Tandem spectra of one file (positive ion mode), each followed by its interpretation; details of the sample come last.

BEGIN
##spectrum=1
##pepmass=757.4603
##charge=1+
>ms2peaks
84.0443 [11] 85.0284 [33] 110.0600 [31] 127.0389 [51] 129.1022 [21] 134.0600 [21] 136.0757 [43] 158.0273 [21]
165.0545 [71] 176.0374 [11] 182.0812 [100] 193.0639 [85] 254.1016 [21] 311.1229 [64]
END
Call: Fragments with one fitting formula: 85.0284 C4H5O2+, 84.0443 C4H6NO+. RT = 36 s

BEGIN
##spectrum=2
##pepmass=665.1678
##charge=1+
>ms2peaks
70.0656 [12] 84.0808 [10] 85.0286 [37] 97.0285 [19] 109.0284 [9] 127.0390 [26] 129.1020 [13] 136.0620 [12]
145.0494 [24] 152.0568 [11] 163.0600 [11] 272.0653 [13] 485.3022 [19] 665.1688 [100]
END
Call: Fragments with one fitting formula: 97.0285 C5H5O2+, 85.0286 C4H5O2+, 84.0808 C5H10N+, 70.0656 C4H8N+. RT = 28 s

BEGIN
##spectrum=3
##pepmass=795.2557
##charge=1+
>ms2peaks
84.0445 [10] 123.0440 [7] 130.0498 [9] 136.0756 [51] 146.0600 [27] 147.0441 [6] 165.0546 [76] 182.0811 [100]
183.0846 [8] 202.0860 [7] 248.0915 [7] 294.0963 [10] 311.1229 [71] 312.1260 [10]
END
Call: Fragments with one fitting formula: 130.0498 C5H8NO3+, 84.0445 C4H6NO+. RT = 33 s

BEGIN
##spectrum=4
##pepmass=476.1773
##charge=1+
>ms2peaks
85.0285 [12][C4H5O2+] 86.0965 [12][C5H12N+] 106.0651 [18][C7H8N+] 108.0808 [27][C7H10N+] 124.0758 [14][C7H10NO+] 127.0390 [22][C6H7O3+] 134.0601 [12][C8H8NO+] 136.0757 [16][C8H10NO+]
152.0706 [100][C8H10NO2+] 170.0811 [62][C8H12NO3+] 258.0719 [16][C11H14O7+•] 276.0750 [23] 458.1658 [12][C20H28NO11+ loss of H2O] 476.1759 [60][C20H30NO12+ precursor]
END
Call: Tentatively Cc1ncc(COC2OC(COC(=O)CC(C)(O)CC(=O)O)C(O)C(O)C2O)c(CO)c1O or a related isomer (C20H29NO12, [M+H]+). Confidence 0.51. RT = 38 s.
Chance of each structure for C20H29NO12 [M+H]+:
- Cc1ncc(COC2OC(COC(=O)CC(C)(O)CC(=O)O)C(O)C(O)C2O)c(CO)c1O 23%
- other 77%

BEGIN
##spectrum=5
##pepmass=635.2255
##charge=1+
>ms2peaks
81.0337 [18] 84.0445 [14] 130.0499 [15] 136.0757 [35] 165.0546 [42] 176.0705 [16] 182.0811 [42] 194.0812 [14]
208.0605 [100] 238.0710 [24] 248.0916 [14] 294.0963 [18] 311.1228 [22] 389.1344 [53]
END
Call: Precursor loses C12H20O10 to 311.1228. Fragments with one fitting formula: 130.0499 C5H8NO3+, 84.0445 C4H6NO+, 81.0337 C5H5O+. RT = 33 s

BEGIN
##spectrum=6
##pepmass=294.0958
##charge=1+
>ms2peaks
84.0809 [30][C5H10N+] 86.0965 [17] 114.0662 [46] 119.0492 [24][C8H7O+] 120.0808 [100][C8H10N+] 123.0440 [43][C7H7O2+] 130.0499 [47][C5H8NO3+] 136.0756 [31][C8H10NO+]
147.0440 [31][C9H7O2+] 165.0546 [52][C9H9O3+] 202.0861 [14][C12H12NO2+ loss of C2H4O4] 248.0913 [54][C13H14NO4+ loss of CH2O2] 251.1026 [14] 294.0962 [61][C14H16NO6+ precursor]
END
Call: Best ion formula, uncertain: C14H16NO6+. Confidence 0.64. RT = 34 s

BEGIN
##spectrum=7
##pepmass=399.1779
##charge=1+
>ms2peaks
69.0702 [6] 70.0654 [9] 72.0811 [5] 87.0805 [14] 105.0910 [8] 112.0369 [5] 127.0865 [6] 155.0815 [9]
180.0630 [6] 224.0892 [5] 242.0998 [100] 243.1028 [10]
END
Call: Fragments with one fitting formula: 105.0910 C5H13O2+, 87.0805 C5H11O+, 72.0811 C4H10N+, 70.0654 C4H8N+, 69.0702 C5H9+. RT = 39 s

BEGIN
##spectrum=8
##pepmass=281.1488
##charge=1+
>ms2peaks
60.0812 [7][C3H10N+] 72.0811 [9][C4H10N+] 87.0441 [4][C4H7O2+] 107.0491 [2][C7H7O+] 120.0807 [3][C8H10N+] 123.0791 [4] 134.0600 [8][C8H8NO+] 136.0616 [7]
150.0775 [4] 176.0705 [3][C10H10NO2+] 195.1126 [4][C10H15N2O2+ loss of C4H6O2] 235.1440 [22][C13H19N2O2+ loss of CH2O2] 236.1473 [3] 281.1491 [100][C14H21N2O4+ precursor]
END
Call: Composition C14H21N2O4+; not identified further. Class: Carboxylic acids and derivatives. Confidence 0.98. RT = 35 s.
Chance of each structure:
- C[N+](C)(C)CC(=O)NC(Cc1ccc(O)cc1)C(=O)O as [M]+ 30%
- Val-Tyr, CC(C)C(N)C(=O)NC(Cc1ccc(O)cc1)C(=O)O as [M+H]+ 9%
- other 61%

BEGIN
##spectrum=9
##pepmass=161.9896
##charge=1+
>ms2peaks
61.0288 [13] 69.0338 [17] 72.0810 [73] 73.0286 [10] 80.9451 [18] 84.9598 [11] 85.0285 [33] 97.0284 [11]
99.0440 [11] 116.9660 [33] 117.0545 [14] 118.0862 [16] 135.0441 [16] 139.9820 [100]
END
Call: Unassigned. RT = 40 s

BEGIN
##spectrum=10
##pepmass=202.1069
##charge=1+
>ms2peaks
70.0654 [8][C4H8N+] 72.0810 [19][C4H10N+] 86.0965 [100][C5H12N+] 112.0756 [8][C6H10NO+ loss of C3H6O3] 112.1121 [14][C7H14N+ loss of C2H2O4] 116.0342 [8][C4H6NO3+ loss of C5H10O] 124.0756 [8][C7H10NO+ loss of C2H6O3] 129.1386 [19]
132.1019 [97][C6H14NO2+ loss of C3H2O2] 142.0863 [9][C7H12NO2+ loss of C2H4O2] 157.1335 [30] 158.0811 [8][C7H12NO3+ loss of C2H4O] 184.0968 [14][C9H14NO3+ loss of H2O] 202.1069 [19][C9H16NO4+ precursor]
END
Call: Likely formula C9H15NO4 ([M+H]+, ion C9H16NO4+). Confidence 0.74. RT = 35 s

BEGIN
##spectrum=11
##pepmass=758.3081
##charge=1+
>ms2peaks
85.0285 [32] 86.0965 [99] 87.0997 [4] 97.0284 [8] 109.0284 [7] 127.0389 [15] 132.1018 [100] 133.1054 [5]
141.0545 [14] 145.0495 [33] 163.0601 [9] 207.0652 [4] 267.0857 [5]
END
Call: Ranked ion formulas (unconfirmed): C31H52NO20+ (score 0.65, explains 91%). Assuming C31H52NO20+: main product ions: 267.0857 C13H15O6+, 207.0652 C11H11O4+, 163.0601 C6H11O5+, 145.0495 C6H9O4+, 141.0545 C7H9O3+, 127.0389 C6H7O3+, 109.0284 C6H5O2+, 97.0284 C5H5O2+, 85.0285 C4H5O2+. RT = 26 s

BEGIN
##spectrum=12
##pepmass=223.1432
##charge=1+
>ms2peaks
87.0441 [55][C4H7O2+] 90.0550 [42][C3H8NO2+] 92.0590 [21] 108.0444 [100][C6H6NO+] 120.0807 [77][C8H10N+] 132.0807 [19][C9H10N+ loss of C3H9NO2] 137.1073 [50][C8H13N2+ loss of C4H6O2] 165.0546 [65]
176.0905 [26] 178.0497 [38] 178.0862 [49][C10H12NO2+ loss of C2H7N] 204.1130 [18] 206.0448 [27] 223.1440 [78][C12H19N2O2+ precursor]
END
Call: Best ion formula, uncertain: C12H19N2O2+. This scan alone may not settle the call. Confidence 0.82. RT = 37 s

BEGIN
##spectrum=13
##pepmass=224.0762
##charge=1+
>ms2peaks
80.0497 [5][C5H6N+] 87.0441 [4][C4H7O2+] 108.0444 [41][C6H6NO+] 143.0340 [5] 160.0393 [4] 162.0550 [6] 178.0500 [14] 178.0723 [100][C7H8N5O+ loss of CH2O2]
179.0749 [8] 206.0450 [18] 224.0765 [26][C8H10N5O3+ precursor]
END
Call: Tentatively N2-Carboxyethyl-guanine, O=C(O)CCNc1nc2nc[nH]c2c(=O)[nH]1 or a related isomer (C8H9N5O3, [M+H]+). This scan alone may not settle the call. Confidence 0.55. RT = 28 s.
Chance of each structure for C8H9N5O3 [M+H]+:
- 2-[(6-oxo-1,7-dihydropurin-2-yl)amino]propanoic acid, CC(Nc1nc2nc[nH]c2c(=O)[nH]1)C(=O)O 30%
- N2-Carboxyethyl-guanine, O=C(O)CCNc1nc2nc[nH]c2c(=O)[nH]1 21%
- other 49%

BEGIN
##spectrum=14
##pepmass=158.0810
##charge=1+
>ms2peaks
70.0654 [100][C4H8N+ pyrrolinium (proline/pyrrolidine immonium)] 71.0687 [5] 98.0600 [4][C5H8NO+ loss of C2H4O2] 112.0756 [92][C6H10NO+ loss of CH2O2] 113.0789 [7] 116.0705 [31][C5H10NO2+ loss of C2H2O] 125.0024 [5] 140.0704 [10][C7H10NO2+ loss of H2O]
158.0811 [19][C7H12NO3+ precursor]
END
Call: [M+H]+ of C7H11NO3, probably N-acetylproline, CC(=O)N1CCCC1C(=O)O. Class: Carboxylic acids and derivatives. Confidence 0.82. RT = 38 s.
Chance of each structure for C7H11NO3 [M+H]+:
- N-acetylproline, CC(=O)N1CCCC1C(=O)O 82%
- other 18%

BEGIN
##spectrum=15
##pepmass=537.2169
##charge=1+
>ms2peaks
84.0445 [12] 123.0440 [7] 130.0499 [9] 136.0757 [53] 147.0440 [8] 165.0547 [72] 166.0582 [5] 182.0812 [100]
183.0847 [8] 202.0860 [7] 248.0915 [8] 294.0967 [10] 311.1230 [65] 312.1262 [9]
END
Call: Fragments with one fitting formula: 130.0499 C5H8NO3+, 84.0445 C4H6NO+. RT = 36 s

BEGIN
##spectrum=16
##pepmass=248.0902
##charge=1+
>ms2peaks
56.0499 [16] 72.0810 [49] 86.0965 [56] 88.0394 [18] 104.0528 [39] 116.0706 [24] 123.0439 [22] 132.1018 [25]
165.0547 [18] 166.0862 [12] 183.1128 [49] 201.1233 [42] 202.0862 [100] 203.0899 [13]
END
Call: Best ion formula, uncertain: C11H15NNaO4+. This ion alone may not settle the call. RT = 37 s

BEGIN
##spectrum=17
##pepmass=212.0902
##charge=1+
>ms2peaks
70.0654 [13][C4H8N+] 87.0441 [43][C4H7O2+] 109.0284 [5][C6H5O2+] 120.0808 [6][C8H10N+ loss of C2H4O4] 124.0757 [4][C7H10NO+ loss of C3H4O3] 126.0549 [58][C6H8NO2+ loss of C4H6O2] 152.0704 [17][C8H10NO2+ loss of C2H4O2] 152.0819 [4]
166.0975 [5] 167.0700 [18][C9H11O3+ loss of CH3NO] 167.1293 [5] 194.0797 [20] 195.0759 [5] 212.0907 [100][C10H14NO4+ precursor]
END
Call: Likely formula C10H13NO4 ([M+H]+, ion C10H14NO4+). Confidence 0.83. RT = 31 s

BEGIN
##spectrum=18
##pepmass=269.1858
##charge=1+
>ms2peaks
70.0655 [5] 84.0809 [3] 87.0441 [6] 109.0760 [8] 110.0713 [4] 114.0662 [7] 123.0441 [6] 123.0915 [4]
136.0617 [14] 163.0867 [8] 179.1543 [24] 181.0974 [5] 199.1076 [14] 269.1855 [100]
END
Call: Fragments with one fitting formula: 123.0915 C7H11N2+, 109.0760 C6H9N2+, 87.0441 C4H7O2+, 84.0809 C5H10N+, 70.0655 C4H8N+. RT = 36 s

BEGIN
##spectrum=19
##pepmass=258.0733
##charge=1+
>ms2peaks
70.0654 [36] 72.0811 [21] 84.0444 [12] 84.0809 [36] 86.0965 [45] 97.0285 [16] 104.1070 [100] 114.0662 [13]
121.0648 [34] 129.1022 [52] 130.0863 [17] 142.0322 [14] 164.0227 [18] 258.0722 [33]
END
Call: Best ion formula, uncertain: C12H13NNaO4+. This ion alone may not settle the call. RT = 39 s

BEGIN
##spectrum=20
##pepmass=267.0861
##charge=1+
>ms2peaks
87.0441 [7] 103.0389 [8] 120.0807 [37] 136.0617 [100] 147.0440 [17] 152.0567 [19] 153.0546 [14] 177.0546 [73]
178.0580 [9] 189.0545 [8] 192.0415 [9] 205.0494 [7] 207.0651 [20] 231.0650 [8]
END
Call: Precursor loses C2H4O2 to 207.0651. Fragments with one fitting formula: 120.0807 C8H10N+, 103.0389 C4H7O3+, 87.0441 C4H7O2+. RT = 29 s

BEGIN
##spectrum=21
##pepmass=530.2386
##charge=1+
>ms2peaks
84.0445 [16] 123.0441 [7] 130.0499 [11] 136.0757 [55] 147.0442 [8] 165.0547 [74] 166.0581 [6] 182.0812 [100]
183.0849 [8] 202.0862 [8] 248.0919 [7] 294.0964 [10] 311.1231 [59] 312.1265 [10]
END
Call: Fragments with one fitting formula: 130.0499 C5H8NO3+, 84.0445 C4H6NO+. RT = 37 s

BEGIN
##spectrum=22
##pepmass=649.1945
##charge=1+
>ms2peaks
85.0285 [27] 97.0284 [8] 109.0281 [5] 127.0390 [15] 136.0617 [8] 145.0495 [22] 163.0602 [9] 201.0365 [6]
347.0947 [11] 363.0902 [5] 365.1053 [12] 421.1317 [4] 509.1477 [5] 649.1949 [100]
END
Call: Fragments with one fitting formula: 85.0285 C4H5O2+. RT = 28 s

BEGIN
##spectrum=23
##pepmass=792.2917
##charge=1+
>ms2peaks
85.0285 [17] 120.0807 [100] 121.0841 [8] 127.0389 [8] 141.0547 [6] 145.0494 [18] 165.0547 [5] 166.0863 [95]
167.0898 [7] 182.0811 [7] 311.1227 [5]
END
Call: Fragments with one fitting formula: 120.0807 C8H10N+, 85.0285 C4H5O2+. RT = 32 s

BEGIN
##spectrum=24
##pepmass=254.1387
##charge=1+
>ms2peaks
60.0812 [87][C3H10N+] 70.0654 [45][C4H8N+] 84.0809 [46][C5H10N+] 86.0965 [42][C5H12N+] 114.0663 [41] 137.0457 [39] 149.0598 [99][C9H9O2+] 153.0546 [89][C8H9O3+]
162.0915 [48][C10H12NO+ loss of C3H8O3] 195.0648 [94][C10H11O4+ loss of C3H9N] 195.1125 [37] 208.0963 [43][C11H14NO3+ loss of C2H6O] 236.0911 [38] 254.1387 [100][C13H20NO4+ precursor]
END
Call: Best ion formula, uncertain: C13H20NO4+. Confidence 0.54. RT = 34 s

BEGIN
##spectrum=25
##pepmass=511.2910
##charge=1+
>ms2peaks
84.0810 [27][C5H10N+] 85.0285 [26][C4H5O2+] 98.0965 [30][C6H12N+] 139.0390 [22][C7H7O3+] 155.1180 [32][C8H15N2O+] 165.0547 [25][C9H9O3+] 169.0493 [30][C8H9O4+] 171.0652 [100][C8H11O4+]
182.0813 [34][C9H12NO3+] 251.0702 [32][C16H11O3+] 265.0858 [34][C17H13O3+] 493.2812 [95][C28H37N4O4+ loss of H2O] 494.2838 [34] 511.2921 [41][C28H39N4O5+ precursor]
END
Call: Likely formula C28H38N4O5 ([M+H]+, ion C28H39N4O5+). This scan alone may not settle the call. Confidence 0.86. RT = 35 s

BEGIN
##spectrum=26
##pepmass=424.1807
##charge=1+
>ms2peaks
85.0285 [10][C4H5O2+] 149.0597 [10][C9H9O2+] 155.0703 [4][C8H11O3+] 167.0703 [100][C9H11O3+] 168.0738 [10] 177.0546 [56][C10H9O3+] 178.0582 [6] 209.0808 [48][C11H13O4+]
210.0843 [6] 227.0915 [77][C11H15O5+] 228.0950 [9]
END
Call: Tentatively COc1cc(C(O)C(CO)OC2OC(CO)C(O)C(O)C2O)cc(OC)c1O or a related isomer (C17H26O11, [M+NH4]+). Confidence 0.51. RT = 28 s.
Chance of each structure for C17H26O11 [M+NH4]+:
- COc1cc(C(O)C(O)CO)cc(OC)c1OC1OC(CO)C(O)C(O)C1O 15%
- COc1cc(C(O)C(CO)OC2OC(CO)C(O)C(O)C2O)cc(OC)c1O 13%
- COc1cc(C(OC2OC(CO)C(O)C(O)C2O)C(O)CO)cc(OC)c1O 12%
- COc1cc(C(O)C(O)COC2OC(CO)C(O)C(O)C2O)cc(OC)c1O 3%
- other 57%

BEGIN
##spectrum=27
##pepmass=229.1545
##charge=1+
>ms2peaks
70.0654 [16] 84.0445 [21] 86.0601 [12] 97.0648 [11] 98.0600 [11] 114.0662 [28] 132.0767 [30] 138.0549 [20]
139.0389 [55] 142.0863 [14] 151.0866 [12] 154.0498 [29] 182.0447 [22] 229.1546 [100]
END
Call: Best ion formula, uncertain: C11H21N2O3+. This scan alone may not settle the call. RT = 31 s

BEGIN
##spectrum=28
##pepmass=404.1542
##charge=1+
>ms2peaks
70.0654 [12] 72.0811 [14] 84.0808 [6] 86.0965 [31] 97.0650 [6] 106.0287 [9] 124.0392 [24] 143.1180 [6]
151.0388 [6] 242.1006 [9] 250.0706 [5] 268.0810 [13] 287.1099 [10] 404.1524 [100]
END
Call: Precursor loses C6H10O5 to 242.1006. Fragments with one fitting formula: 143.1180 C7H15N2O+, 97.0650 C6H9O+, 86.0965 C5H12N+, 84.0808 C5H10N+, 72.0811 C4H10N+, 70.0654 C4H8N+. RT = 39 s

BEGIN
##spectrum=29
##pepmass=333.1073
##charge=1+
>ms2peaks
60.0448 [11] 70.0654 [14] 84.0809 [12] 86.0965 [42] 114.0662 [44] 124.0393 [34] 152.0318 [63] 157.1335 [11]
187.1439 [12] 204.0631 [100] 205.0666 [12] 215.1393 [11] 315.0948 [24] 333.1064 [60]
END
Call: Fragments with one fitting formula: 86.0965 C5H12N+, 84.0809 C5H10N+, 70.0654 C4H8N+, 60.0448 C2H6NO+. RT = 36 s

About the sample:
Sample origin: Mus musculus
Instrument: Q Exactive
Study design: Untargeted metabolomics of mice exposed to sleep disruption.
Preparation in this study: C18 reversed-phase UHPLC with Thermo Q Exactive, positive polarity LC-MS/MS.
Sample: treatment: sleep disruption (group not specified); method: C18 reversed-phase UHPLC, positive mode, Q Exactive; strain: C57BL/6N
Data set: ONR MouseStudy
